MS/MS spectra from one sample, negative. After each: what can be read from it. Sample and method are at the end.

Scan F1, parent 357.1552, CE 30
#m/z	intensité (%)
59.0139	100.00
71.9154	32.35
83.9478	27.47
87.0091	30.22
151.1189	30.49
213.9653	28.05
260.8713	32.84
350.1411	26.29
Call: Composition C17H25O8-; not identified further. This scan alone may not settle the call. Much of the strong signal is not assigned to this ion. The spectrum may be mixed. It comes off at 1596 s.

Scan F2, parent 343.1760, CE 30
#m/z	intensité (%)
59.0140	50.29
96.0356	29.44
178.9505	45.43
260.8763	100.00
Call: Best ion formula, uncertain: C17H27O7-. This scan alone may not settle the call. Much of the strong signal is not assigned to this ion. The spectrum may be mixed. It comes off at 1595 s.

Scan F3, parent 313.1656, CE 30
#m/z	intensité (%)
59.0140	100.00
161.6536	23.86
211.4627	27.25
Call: Best ion formula, uncertain: C16H25O6-. This scan alone may not settle the call. (p = 0.82) The spectrum may be mixed. It comes off at 1596 s.
Fragment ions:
  59.0140 C2H3O2-

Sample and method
Species: Caenorhabditis elegans
Instrument: Thermo Orbitrap ID-X Tribrid
Study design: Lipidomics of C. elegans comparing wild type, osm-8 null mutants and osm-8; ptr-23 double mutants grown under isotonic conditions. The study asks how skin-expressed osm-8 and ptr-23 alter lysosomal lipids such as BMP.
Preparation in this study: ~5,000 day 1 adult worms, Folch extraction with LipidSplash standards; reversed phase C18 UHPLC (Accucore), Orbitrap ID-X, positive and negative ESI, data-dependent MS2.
This injection: material: whole worms (day 1 adults); time: day 1 adult; genotype: osm-8(dr170) mutant; medium: NGM plates with OP50, 51 mM NaCl; method: negative mode lipidomics, C18
Dataset: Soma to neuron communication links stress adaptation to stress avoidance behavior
